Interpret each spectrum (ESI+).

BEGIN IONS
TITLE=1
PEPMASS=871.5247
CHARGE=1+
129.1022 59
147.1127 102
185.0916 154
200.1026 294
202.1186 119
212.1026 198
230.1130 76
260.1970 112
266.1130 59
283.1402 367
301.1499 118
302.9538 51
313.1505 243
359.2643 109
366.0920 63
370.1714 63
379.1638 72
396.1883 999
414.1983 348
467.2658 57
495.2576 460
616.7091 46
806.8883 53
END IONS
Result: Low-mass fragments fit 147.1127 C6H15N2O2+, 129.1022 C6H13N2O+. Retention time: 493 s.

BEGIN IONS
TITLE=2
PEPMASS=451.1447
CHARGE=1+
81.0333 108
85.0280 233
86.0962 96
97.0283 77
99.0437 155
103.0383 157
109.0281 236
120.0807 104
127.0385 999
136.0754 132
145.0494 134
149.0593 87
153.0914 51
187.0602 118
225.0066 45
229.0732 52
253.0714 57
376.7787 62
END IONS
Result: Losses from the precursor: C12H20O10 to 127.0385. Low-mass fragments fit 145.0494 C6H9O4+, 136.0754 C8H10NO+, 127.0385 C6H7O3+, 120.0807 C8H10N+, 109.0281 C6H5O2+, 103.0383 C4H7O3+, 99.0437 C5H7O2+, 97.0283 C5H5O2+, 86.0962 C5H12N+, 85.0280 C4H5O2+, 81.0333 C5H5O+. Retention time: 527 s.

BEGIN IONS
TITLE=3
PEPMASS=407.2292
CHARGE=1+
83.0602 77 C4H7N2+
84.0439 86 C4H6NO+
84.0492 26
86.0960 256 C5H12N+
101.0709 42 C4H9N2O+
102.0908 61 C5H12NO+
120.0803 419 C8H10N+
129.0653 323 C5H9N2O2+
141.0654 31
166.0612 32
166.0858 260 C9H12NO2+
169.1331 144 C9H17N2O+
196.1442 999 C10H18N3O+
197.1282 537 C10H17N2O2+
205.0963 33
214.1547 276 C10H20N3O2+
224.1403 46
276.1350 60
END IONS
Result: Tentatively Gln-Leu-Phe, CC(C)CC(NC(=O)C(N)CCC(N)=O)C(=O)NC(Cc1ccccc1)C(=O)O or a related isomer (C20H30N4O5, [M+H]+). Class: Polypeptides. (p = 0.52). Retention time: 529 s.
Possible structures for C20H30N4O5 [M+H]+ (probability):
  Gln-Leu-Phe, CC(C)CC(NC(=O)C(N)CCC(N)=O)C(=O)NC(Cc1ccccc1)C(=O)O 43%
  Gln-Ile-Phe, CCC(C)C(NC(=O)C(N)CCC(N)=O)C(=O)NC(Cc1ccccc1)C(=O)O 12%
  none of these 45%

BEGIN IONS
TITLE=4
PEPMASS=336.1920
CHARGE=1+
86.0960 999 C5H12N+
120.0803 404 C8H10N+
143.1180 54 C7H15N2O+
166.0859 468 C9H12NO2+
168.0487 47
177.1017 164 C10H13N2O+
223.1055 74
END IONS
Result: Tentatively Ile-Gly-Phe, CCC(C)C(N)C(=O)NCC(=O)NC(Cc1ccccc1)C(=O)O or a related isomer (C17H25N3O4, [M+H]+). (p = 0.59). Retention time: 532 s.
Possible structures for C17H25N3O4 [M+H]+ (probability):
  Ile-Gly-Phe, CCC(C)C(N)C(=O)NCC(=O)NC(Cc1ccccc1)C(=O)O 59%
  Leu-Gly-Phe, CC(C)CC(N)C(=O)NCC(=O)NC(Cc1ccccc1)C(=O)O 15%
  none of these 26%

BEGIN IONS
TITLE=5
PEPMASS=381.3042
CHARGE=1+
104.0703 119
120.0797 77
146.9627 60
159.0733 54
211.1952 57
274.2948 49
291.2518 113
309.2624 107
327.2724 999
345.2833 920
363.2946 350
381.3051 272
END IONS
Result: Ion formula probably C19H42NO6+. The selected precursor is its M+1 isotope peak. Retention time: 533 s.

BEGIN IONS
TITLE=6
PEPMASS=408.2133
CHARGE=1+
84.0439 92 C4H6NO+
86.0960 835 C5H12N+
102.0548 138 C4H8NO2+
120.0804 833 C8H10N+
129.0659 129 C5H9N2O2+
136.0753 621 C8H10NO+
141.0660 100 C6H9N2O2+
166.0859 490 C9H12NO2+
170.1174 136 C9H16NO2+
197.1283 694 C10H17N2O2+
215.1173 96 C13H15N2O+
215.1389 999 C10H19N2O3+
249.1603 96
END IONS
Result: Tentatively Glu-Ile-Phe, CCC(C)C(NC(=O)C(N)CCC(=O)O)C(=O)NC(Cc1ccccc1)C(=O)O or a related isomer (C20H29N3O6, [M+H]+). (p = 0.53). Retention time: 552 s.
Possible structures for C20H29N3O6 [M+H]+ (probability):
  Glu-Leu-Phe, CC(C)CC(NC(=O)C(N)CCC(=O)O)C(=O)NC(Cc1ccccc1)C(=O)O 30%
  Glu-Ile-Phe, CCC(C)C(NC(=O)C(N)CCC(=O)O)C(=O)NC(Cc1ccccc1)C(=O)O 28%
  none of these 42%

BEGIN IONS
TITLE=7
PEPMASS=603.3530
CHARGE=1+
86.0960 483 C5H12N+
89.0078 29
101.0702 35
127.0390 24
129.0653 31
135.1162 35
150.0582 46 C5H12NO2S+
155.1174 77 C8H15N2O+
182.1286 362 C9H16N3O+
183.1125 453 C9H15N2O2+
185.1649 36
199.1803 291 C11H23N2O+
200.1393 999 C9H18N3O2+
210.1236 562 C10H16N3O2+
211.1078 115 C10H15N2O3+
213.1605 30
227.1753 58 C12H23N2O2+
228.1342 696 C10H18N3O3+
263.1428 76 C19H19O+
278.1864 32
296.1987 54
309.1060 26
323.2083 314 C18H29NO4+•
324.1917 74 C16H26N3O4+
331.2849 28
341.2188 205 C18H31NO5+•
410.3036 25
END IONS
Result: Likely formula C27H50N6O7S ([M+H]+, ion C27H51N6O7S+). (p = 0.74). Retention time: 554 s.
Possible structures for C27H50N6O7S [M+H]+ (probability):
  CCC(C)C(N)C(=O)NC(CC(C)C)C(=O)NC(CC(N)=O)C(=O)NC(C(=O)NC(CCSC)C(=O)O)C(C)CC (in silico) 11%
  none of these 89%

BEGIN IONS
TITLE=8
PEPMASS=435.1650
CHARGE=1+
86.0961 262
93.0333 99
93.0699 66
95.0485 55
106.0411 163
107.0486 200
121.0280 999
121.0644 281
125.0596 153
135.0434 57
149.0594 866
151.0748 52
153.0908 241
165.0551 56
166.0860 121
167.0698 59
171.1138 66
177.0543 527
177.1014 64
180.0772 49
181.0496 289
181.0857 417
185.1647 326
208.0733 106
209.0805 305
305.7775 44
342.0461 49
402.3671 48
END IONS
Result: Low-mass fragments fit 167.0698 C9H11O3+, 166.0860 C9H12NO2+, 153.0908 C9H13O2+, 151.0748 C9H11O2+, 125.0596 C7H9O2+, 121.0644 C8H9O+, 107.0486 C7H7O+, 95.0485 C6H7O+, 93.0699 C7H9+, 93.0333 C6H5O+, 86.0961 C5H12N+. Commonly read as 86.0961 (leucine or isoleucine immonium), though other structures fit. Retention time: 555 s.

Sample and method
Organism or sample type: Sorghum bicolor
Acquired on: Orbitrap Fusion
Preparation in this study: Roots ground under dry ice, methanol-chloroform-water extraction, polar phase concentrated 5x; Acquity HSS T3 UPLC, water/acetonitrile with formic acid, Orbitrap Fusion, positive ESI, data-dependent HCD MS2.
Sample metadata: method: HSS T3 reversed-phase LC, positive ESI, Orbitrap Fusion; material: root; strain: accession PI29
Title: Sorghum Root Metabolomics
